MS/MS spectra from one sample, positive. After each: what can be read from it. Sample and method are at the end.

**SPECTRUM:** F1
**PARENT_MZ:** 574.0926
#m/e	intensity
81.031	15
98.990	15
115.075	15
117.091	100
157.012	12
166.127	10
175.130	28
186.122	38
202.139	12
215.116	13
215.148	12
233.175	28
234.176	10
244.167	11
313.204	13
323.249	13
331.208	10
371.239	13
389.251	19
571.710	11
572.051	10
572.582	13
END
Fragments with one fitting formula: 115.075 C6H11O2+. Observed at 540 s.

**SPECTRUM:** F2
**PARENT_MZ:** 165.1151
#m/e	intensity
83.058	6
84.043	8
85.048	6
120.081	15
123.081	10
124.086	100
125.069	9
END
Fragments with one fitting formula: 123.081 C8H11O+, 120.081 C8H10N+. Observed at 549 s.

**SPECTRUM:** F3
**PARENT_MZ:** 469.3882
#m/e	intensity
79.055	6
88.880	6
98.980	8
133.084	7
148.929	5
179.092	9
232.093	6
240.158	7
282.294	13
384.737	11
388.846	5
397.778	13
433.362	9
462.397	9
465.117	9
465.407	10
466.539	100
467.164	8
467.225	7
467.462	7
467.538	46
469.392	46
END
Tentative composition C26H54NaO5+. This ion alone may not settle the call. Some main peaks are unassigned, so the spectrum may be mixed. Observed at 515 s.

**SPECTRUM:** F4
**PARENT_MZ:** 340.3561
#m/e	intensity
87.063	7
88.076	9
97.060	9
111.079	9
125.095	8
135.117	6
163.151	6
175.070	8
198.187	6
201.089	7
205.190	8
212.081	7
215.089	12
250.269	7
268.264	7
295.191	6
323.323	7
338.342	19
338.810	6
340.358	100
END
Tentative composition C22H46NO+. A better scan would help confirm this. Observed at 537 s.

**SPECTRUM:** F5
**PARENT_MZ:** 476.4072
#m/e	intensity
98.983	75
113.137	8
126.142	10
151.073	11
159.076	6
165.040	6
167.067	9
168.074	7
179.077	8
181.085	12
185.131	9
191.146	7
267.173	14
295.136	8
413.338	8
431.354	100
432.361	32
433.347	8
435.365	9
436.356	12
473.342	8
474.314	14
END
Tentative composition C30H54NO3+. A better scan would help confirm this. Observed at 556 s.

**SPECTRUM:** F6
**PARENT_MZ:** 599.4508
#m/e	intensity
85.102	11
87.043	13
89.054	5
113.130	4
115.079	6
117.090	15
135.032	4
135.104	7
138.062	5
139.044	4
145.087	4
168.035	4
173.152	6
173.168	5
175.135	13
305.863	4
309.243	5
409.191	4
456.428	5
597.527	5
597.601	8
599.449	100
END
Tentative composition C32H64NaO8+. This ion alone may not settle the call. Observed at 522 s.

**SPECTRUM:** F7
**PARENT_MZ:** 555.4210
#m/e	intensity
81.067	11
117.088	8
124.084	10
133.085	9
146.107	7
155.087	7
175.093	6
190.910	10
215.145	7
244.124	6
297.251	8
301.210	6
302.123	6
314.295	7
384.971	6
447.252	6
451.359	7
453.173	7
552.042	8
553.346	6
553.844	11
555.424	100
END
Composition C30H60NaO7+; not identified further. A better scan would help confirm this. Observed at 522 s.

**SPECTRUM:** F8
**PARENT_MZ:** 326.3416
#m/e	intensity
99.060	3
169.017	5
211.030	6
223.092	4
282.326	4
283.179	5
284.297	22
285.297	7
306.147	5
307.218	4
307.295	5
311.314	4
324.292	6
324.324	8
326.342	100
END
Composition C21H44NO+; not identified further. A better scan would help confirm this. Observed at 509 s.

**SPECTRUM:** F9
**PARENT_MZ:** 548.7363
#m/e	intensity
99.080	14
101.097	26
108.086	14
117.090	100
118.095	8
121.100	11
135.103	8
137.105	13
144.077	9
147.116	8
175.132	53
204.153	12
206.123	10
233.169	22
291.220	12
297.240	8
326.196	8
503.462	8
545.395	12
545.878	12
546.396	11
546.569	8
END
Fragments with one fitting formula: 147.116 C11H15+, 121.100 C9H13+, 101.097 C6H13O+. Observed at 530 s.

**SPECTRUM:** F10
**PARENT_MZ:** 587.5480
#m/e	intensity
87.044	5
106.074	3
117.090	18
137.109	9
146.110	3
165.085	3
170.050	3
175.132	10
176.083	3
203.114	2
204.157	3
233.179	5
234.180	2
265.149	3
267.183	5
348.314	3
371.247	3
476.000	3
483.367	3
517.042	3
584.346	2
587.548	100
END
Tentative composition C36H72N2NaO2+. This ion alone may not settle the call. Observed at 550 s.

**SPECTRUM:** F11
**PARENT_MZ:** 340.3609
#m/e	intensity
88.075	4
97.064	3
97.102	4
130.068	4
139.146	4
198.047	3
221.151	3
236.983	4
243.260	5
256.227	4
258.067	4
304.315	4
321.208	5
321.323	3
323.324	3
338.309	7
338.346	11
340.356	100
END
Fragments with one fitting formula: 97.102 C7H13+, 88.075 C4H10NO+. Observed at 538 s.

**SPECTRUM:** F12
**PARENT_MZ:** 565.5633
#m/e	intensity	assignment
98.985	9
117.091	38	C6H13O2+
175.131	20
204.151	16	C14H20O+•
205.152	11
253.171	10
281.295	15	C18H37N2+
282.278	81	C18H36NO+
283.274	27	C17H35N2O+
291.234	13
299.304	36	C18H39N2O+
300.309	10
309.331	39
310.310	100	C20H40NO+
311.309	19
327.333	19
328.315	9
350.256	9
399.894	10
562.391	15
563.365	13
565.567	78	C36H73N2O2+ precursor
END
[M+H]+ of C36H72N2O2; probably N-[2-(hexadecanoylamino)ethyl]octadecanamide, CCCCCCCCCCCCCCCCCC(=O)NCCNC(=O)CCCCCCCCCCCCCCC or a near isomer. A better scan would help confirm this. Observed at 544 s.
Structure candidates for C36H72N2O2 [M+H]+, most likely first: N-[2-(hexadecanoylamino)ethyl]octadecanamide, CCCCCCCCCCCCCCCCCC(=O)NCCNC(=O)CCCCCCCCCCCCCCC, p=0.72; none of these, p=0.28

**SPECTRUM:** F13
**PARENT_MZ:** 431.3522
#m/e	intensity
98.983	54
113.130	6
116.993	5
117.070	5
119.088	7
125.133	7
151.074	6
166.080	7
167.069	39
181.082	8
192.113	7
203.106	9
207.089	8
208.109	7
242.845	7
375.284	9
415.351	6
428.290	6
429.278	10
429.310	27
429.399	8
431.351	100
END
Tentative composition C28H47O3+. A better scan would help confirm this. Observed at 549 s.

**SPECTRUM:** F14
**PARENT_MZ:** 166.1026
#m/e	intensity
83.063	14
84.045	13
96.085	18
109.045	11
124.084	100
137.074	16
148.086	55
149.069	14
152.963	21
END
Unknown. Observed at 510 s.

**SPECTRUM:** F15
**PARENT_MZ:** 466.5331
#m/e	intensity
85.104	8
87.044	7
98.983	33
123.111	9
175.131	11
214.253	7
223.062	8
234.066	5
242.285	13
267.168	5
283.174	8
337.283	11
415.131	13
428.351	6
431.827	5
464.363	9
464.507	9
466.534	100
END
Tentative composition C32H68N+. Observed at 524 s.

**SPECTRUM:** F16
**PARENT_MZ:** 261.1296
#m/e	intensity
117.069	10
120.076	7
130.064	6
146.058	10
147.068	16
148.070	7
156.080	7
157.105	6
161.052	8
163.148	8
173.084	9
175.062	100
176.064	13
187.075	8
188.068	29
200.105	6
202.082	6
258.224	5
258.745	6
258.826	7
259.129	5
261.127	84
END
Fragments with one fitting formula: 163.148 C12H19+, 117.069 C9H9+. Observed at 513 s.

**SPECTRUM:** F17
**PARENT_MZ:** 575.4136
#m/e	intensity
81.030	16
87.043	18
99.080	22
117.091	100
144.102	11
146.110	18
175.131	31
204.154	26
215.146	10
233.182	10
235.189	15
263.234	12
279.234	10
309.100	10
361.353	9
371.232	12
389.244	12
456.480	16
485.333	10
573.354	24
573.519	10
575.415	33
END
Fragments with one fitting formula: 144.102 C7H14NO2+, 117.091 C6H13O2+. Observed at 538 s.

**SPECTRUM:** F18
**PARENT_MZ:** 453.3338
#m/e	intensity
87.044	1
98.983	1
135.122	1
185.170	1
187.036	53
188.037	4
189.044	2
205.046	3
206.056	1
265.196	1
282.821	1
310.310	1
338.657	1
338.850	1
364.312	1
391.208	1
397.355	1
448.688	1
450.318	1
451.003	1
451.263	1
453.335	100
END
Tentative composition C30H45O3+. A better scan would help confirm this. Observed at 555 s.

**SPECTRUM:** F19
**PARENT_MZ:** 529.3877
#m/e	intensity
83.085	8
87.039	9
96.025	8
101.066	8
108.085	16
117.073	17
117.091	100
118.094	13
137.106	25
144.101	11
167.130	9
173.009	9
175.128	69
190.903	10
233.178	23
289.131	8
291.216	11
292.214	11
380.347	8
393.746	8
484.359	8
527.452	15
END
Tentative composition C33H53O5+. A better scan would help confirm this. Some main peaks are unassigned, so the spectrum may be mixed. Observed at 520 s.

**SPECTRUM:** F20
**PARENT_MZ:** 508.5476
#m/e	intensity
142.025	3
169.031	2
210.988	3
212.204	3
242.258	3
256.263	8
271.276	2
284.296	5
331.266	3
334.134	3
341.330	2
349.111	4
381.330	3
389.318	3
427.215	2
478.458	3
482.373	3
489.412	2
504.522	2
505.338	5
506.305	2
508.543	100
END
Tentative composition C34H70NO+. A better scan would help confirm this. Observed at 524 s.

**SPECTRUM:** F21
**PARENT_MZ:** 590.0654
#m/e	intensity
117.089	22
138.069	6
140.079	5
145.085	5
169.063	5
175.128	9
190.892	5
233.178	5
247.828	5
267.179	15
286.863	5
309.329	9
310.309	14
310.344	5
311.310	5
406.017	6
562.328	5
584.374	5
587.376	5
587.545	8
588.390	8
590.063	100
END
Likely inorganic or metal-containing ion. A better scan would help confirm this. Observed at 539 s.

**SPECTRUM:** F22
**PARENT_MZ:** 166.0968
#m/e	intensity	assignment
83.058	5
85.041	4
97.025	3
119.952	3
122.110	4
124.086	36	C6H10N3+ (C2H2O lost)
125.071	6	C6H9N2O+ (C2H3N lost)
125.089	13
148.084	4
149.072	7
150.078	3
166.097	100	C8H12N3O+ precursor
END
C8H12N3O+; most likely C8H11N3O as [M+H]+. No structure assigned. A better scan would help confirm this. Observed at 525 s.

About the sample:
Source: Homo sapiens
MS platform: maXis impact HD
Study design: Untargeted stool metabolomics of citizen-scientist fecal swabs from the American Gut Project. Samples were chosen to compare people who reported recent antibiotic use with those who reported none, and people who eat many versus few plant types per week.
Method: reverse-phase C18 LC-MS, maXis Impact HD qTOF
Material: stool (fecal swab)
Extract: 90% ethanol-water
Project: American Gut Phase 1 - Metabolomics
Tags: human, stool, fecal, metabolome
MassIVE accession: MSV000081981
